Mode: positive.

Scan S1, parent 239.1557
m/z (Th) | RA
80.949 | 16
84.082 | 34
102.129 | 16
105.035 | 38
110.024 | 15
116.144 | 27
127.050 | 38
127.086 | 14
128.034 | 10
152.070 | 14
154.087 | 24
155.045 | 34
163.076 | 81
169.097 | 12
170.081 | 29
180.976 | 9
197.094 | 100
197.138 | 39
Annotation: Small ions: 116.144 C7H18N+. RT 15.5 min.

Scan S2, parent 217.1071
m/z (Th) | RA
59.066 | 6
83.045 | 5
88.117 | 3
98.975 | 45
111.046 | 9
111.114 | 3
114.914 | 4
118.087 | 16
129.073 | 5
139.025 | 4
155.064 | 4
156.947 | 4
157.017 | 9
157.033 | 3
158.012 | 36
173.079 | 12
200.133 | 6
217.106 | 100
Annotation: Tentative composition C10H17O5+. The call may need more than this one scan. RT 0.1 min.

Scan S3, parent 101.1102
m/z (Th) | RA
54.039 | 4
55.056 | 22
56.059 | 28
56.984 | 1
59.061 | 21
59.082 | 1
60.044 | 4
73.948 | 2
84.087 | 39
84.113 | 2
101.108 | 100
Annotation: Small ions: 59.061 C2H7N2+. RT 0.1 min.

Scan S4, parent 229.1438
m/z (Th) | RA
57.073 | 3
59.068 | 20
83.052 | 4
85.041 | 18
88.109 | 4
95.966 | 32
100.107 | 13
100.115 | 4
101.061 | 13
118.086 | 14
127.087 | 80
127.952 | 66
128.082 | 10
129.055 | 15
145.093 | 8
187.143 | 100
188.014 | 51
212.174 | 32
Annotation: Not annotated. RT 3.8 min.

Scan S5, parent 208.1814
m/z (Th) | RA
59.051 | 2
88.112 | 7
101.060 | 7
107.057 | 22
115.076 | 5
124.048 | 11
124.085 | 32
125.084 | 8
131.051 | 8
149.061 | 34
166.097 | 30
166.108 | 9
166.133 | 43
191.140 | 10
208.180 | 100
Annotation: Tentative composition C12H22N3+. A better scan would help confirm this. RT 18.0 min.

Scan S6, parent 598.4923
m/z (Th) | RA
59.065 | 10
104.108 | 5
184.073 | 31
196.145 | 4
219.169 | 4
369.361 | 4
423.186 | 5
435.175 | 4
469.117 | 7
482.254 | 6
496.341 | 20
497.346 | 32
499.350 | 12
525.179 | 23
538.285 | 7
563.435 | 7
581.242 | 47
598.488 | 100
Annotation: Small ions: 104.108 C5H14NO+. RT 1.5 min.

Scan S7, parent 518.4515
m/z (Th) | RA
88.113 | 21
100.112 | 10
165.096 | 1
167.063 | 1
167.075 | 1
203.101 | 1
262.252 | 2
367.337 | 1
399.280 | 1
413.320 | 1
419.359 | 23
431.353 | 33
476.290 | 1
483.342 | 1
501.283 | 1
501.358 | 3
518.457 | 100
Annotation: Small ions: 100.112 C6H14N+, 88.113 C5H14N+. RT 5.4 min.

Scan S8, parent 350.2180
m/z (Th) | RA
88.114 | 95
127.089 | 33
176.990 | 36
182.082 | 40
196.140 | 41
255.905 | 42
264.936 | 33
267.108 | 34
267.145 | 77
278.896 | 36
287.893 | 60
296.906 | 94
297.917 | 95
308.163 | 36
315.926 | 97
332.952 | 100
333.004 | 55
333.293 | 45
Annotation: Unassigned. RT 14.3 min.

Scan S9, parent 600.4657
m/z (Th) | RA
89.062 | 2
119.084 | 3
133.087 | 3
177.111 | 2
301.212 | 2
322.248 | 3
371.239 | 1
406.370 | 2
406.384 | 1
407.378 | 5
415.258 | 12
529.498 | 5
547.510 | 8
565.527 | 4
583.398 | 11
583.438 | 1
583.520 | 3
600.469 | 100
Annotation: Composition C30H66NO10+; not identified further. A better scan would help confirm this. RT 3.8 min.

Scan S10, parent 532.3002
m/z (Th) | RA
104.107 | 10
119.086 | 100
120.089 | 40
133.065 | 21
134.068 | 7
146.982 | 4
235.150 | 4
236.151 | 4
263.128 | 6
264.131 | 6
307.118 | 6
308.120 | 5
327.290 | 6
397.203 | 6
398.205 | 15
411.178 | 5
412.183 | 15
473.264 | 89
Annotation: Small ions: 119.086 C9H11+, 104.107 C5H14NO+. RT 2.1 min.

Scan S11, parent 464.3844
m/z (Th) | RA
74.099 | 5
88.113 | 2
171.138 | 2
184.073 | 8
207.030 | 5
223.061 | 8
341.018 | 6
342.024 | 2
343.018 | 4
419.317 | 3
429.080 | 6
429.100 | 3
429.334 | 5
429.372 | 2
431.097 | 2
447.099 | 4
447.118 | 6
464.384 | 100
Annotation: Small ions: 88.113 C5H14N+. RT 3.0 min.

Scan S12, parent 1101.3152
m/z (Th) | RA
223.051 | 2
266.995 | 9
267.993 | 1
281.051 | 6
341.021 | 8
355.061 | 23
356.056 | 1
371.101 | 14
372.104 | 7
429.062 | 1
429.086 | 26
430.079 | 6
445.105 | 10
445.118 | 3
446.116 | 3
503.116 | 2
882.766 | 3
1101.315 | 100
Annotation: Reads as siloxane background ion. A better scan would help confirm this. RT 10.5 min.

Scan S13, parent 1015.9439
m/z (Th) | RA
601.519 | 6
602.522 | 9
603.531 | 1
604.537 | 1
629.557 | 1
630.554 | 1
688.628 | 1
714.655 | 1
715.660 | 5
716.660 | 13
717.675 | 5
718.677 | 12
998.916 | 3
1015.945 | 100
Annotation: Composition C65H124NO6+; not identified further. What was isolated is the M+1 isotope of that ion. RT 11.5 min.

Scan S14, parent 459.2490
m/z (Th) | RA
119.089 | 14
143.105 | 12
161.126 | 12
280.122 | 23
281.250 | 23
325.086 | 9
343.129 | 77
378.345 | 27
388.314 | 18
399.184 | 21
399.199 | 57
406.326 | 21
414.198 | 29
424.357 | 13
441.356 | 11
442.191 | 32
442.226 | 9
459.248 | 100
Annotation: Unassigned. RT 0.8 min.

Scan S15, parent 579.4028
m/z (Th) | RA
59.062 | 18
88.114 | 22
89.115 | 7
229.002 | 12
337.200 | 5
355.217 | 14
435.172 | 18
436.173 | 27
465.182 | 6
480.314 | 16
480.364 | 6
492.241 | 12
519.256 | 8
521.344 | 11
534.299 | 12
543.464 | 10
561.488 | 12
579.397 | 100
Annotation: Tentative composition C32H60KO6+. Another ion of the same compound would help confirm this. RT 1.9 min.

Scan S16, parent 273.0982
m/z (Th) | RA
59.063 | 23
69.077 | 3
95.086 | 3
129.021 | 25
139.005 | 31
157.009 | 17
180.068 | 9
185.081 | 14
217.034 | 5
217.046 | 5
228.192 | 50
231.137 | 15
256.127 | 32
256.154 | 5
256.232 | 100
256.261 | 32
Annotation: Tentative composition C12H17O7+. A better scan would help confirm this. RT 1.5 min.

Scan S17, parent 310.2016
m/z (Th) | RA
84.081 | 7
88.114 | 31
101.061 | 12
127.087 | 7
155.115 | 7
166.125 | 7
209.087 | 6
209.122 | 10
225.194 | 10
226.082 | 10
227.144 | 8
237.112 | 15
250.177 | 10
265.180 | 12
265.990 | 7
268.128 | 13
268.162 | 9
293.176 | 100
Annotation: Neutral losses: NH3 to 293.176, CH3NO to 265.180. Small ions: 84.081 C5H10N+. RT 12.7 min.

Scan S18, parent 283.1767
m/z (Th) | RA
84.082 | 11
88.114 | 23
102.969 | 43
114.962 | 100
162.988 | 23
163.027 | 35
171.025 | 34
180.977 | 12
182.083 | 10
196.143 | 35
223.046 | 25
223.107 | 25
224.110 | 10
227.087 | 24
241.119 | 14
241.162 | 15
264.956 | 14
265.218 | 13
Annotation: No confident match or formula. RT 16.6 min.

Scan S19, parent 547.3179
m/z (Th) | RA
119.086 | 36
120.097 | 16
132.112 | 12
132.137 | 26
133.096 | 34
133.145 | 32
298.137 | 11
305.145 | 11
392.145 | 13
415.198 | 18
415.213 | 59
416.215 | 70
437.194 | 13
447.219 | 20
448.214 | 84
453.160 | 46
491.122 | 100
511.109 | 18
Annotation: Small ions: 133.145 C5H17N4+, 132.112 C5H14N3O+, 119.086 C9H11+. RT 0.8 min.

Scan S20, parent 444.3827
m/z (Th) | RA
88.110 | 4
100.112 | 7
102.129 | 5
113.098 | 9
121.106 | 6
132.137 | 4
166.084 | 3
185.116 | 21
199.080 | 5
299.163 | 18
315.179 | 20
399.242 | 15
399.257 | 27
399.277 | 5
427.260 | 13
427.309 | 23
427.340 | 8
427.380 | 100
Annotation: Tentative composition C29H50NO2+. RT 5.2 min.

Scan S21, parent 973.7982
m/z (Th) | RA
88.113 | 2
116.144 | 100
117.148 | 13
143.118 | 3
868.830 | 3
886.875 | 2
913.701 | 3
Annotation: Composition C63H106NO6+; not identified further. What was isolated is the M+1 isotope of that ion. RT 10.3 min.

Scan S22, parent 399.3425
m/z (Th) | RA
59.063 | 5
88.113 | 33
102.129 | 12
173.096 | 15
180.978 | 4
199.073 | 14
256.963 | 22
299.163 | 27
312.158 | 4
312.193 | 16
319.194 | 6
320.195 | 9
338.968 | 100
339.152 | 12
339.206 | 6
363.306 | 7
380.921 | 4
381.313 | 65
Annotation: Small ions: 102.129 C6H16N+, 88.113 C5H14N+. RT 13.7 min.

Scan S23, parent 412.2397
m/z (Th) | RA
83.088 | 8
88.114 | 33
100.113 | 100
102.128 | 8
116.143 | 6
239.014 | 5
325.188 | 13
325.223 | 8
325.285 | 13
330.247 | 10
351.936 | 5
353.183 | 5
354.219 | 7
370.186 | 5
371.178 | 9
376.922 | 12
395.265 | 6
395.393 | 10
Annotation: Small ions: 116.143 C7H18N+, 102.128 C6H16N+, 100.113 C6H14N+. RT 12.8 min.

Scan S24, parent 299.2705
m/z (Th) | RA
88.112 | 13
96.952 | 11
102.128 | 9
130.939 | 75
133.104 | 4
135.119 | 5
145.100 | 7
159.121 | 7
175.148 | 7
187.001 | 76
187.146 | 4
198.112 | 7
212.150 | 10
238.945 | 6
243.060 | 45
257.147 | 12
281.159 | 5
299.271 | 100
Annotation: Small ions: 102.128 C6H16N+, 88.112 C5H14N+. RT 10.7 min.

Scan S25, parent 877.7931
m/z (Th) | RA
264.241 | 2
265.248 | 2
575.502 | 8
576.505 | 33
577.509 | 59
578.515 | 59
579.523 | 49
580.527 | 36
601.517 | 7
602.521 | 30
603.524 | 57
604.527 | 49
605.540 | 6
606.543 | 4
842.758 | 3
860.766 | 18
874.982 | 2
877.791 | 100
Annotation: Tentative composition C54H105N2O6+. Another ion of the same compound would help confirm this. RT 10.3 min.
Annotated peaks: 577.509 C36H67NO4+•; 578.515 C36H68NO4+; 580.527 C36H70NO4+; 601.517 C34H69N2O6+; 603.524 C38H69NO4+•; 604.527 C38H70NO4+; 606.543 C38H72NO4+; 842.758 C54H100NO5+; 860.766 C54H102NO6+; 877.791 C54H105N2O6+ precursor

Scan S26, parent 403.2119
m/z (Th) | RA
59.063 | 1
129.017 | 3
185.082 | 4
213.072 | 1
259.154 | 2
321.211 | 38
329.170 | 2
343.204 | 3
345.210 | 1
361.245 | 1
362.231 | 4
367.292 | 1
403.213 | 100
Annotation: Tentative composition C23H31O6+. The call may need more than this one scan. RT 2.4 min.

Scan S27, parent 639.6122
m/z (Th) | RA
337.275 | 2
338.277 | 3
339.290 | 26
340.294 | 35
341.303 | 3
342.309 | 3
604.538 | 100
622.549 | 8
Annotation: Tentative composition C40H80NO4+. What was isolated is the M+1 isotope of that ion. RT 8.0 min.

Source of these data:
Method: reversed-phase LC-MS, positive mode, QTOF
Run type: pooled QC
Data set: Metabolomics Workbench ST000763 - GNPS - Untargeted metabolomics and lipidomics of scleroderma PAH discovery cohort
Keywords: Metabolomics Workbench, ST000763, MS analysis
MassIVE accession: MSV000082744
